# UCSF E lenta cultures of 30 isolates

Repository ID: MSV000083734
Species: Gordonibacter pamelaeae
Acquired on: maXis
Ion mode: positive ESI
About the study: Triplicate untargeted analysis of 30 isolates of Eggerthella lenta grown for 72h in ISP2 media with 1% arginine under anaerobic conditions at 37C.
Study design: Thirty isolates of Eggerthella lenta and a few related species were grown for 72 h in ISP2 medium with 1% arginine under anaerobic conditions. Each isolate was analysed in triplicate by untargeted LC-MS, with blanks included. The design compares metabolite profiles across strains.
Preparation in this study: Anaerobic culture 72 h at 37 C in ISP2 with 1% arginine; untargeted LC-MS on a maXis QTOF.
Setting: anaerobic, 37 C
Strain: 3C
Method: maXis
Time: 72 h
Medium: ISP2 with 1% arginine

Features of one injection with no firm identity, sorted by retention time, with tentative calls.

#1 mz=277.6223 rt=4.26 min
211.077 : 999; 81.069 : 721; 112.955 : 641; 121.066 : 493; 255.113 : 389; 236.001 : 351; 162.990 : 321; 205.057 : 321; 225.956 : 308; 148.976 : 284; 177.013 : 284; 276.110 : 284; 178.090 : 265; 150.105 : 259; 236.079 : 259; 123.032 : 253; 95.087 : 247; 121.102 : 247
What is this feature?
Unassigned.

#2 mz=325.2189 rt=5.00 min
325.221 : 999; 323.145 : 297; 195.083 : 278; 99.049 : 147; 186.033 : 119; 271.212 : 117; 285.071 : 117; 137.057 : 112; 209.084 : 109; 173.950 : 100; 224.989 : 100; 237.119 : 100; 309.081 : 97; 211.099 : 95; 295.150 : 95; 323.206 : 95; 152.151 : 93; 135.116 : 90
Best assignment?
Fragments with one fitting formula: 135.116 C10H15+.

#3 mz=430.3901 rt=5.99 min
430.390 : 999 C25H52NO4+ (precursor); 311.297 : 934 C20H39O2+; 312.297 : 158; 313.300 : 58; 255.133 : 57; 210.091 : 53; 95.086 : 47 C7H11+; 256.088 : 47; 109.063 : 43; 143.041 : 43; 119.088 : 39; 196.977 : 39; 199.103 : 35; 109.030 : 34; 254.152 : 33; 221.116 : 32; 181.088 : 31; 267.065 : 30
Which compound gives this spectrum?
Composition C25H52NO4+; not identified further. A better scan would help confirm this. (p = 0.96).
Possible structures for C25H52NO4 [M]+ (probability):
  bis(2-hydroxyethyl)-methyl-(2-octadecanoyloxyethyl)azanium, CCCCCCCCCCCCCCCCCC(=O)OCC[N+](C)(CCO)CCO 0.35
  something else 0.65

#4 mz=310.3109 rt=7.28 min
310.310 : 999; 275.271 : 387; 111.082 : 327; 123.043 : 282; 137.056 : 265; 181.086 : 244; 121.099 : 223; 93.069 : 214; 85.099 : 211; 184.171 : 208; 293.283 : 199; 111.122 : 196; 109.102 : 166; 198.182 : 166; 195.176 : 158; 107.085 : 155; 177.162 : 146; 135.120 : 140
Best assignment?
Tentative composition C20H40NO+.

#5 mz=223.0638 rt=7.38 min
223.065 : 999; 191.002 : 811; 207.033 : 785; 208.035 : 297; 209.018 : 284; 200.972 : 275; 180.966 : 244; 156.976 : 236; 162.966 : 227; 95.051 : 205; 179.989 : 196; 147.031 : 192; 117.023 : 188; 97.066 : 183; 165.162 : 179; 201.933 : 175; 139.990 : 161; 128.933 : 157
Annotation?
No annotation.

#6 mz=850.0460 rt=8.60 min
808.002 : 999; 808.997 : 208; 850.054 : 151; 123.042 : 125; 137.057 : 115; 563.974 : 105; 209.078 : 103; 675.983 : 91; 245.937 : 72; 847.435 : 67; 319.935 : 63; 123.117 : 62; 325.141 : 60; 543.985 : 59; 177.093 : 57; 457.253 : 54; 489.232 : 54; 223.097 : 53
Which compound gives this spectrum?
Neutral losses: C3H6 to 808.002. Fragments with one fitting formula: 123.117 C9H15+.

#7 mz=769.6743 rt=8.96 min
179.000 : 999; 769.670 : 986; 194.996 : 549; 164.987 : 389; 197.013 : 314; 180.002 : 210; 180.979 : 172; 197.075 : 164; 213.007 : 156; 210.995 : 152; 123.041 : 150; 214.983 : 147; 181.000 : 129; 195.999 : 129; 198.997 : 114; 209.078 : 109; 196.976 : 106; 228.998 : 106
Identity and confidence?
Not annotated.

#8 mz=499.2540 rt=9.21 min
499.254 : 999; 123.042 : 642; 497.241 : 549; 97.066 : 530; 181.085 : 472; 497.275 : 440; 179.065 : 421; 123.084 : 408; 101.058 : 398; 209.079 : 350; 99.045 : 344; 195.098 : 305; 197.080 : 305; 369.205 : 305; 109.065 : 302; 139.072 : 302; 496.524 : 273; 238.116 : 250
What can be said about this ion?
Fragments with one fitting formula: 97.066 C6H9O+.

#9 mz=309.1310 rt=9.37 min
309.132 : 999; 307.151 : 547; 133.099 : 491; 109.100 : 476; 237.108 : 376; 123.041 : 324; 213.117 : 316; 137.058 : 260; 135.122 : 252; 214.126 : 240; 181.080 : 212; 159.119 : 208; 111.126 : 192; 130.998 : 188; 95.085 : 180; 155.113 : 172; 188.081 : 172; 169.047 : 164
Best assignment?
Neutral losses: C6H8O6 to 133.099. Fragments with one fitting formula: 95.085 C7H11+.

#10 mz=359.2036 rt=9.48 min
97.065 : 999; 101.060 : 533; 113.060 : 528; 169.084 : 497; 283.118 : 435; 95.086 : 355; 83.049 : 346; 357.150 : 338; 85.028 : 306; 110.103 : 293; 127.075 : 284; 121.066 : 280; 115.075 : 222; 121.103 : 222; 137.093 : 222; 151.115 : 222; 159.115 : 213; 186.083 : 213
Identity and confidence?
Fragments with one fitting formula: 121.066 C8H9O+, 97.065 C6H9O+, 95.086 C7H11+, 85.028 C4H5O2+.

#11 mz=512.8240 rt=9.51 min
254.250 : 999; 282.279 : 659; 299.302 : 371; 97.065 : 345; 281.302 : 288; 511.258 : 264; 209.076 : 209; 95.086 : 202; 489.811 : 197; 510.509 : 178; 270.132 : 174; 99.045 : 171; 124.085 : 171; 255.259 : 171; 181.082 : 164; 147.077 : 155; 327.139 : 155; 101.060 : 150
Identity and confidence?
Fragments with one fitting formula: 99.045 C5H7O2+, 95.086 C7H11+.

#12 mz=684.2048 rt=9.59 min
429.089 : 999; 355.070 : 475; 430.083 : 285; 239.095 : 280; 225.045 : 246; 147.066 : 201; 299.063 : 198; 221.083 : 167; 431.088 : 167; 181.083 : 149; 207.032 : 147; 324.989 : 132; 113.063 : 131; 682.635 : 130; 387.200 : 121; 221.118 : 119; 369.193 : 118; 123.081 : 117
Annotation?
Fragments with one fitting formula: 123.081 C8H11O+.

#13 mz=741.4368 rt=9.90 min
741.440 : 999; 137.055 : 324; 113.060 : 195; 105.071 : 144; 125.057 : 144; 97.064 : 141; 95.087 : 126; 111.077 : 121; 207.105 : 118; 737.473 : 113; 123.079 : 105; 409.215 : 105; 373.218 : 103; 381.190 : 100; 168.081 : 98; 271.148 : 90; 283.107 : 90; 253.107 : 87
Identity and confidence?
Fragments with one fitting formula: 105.071 C8H9+.
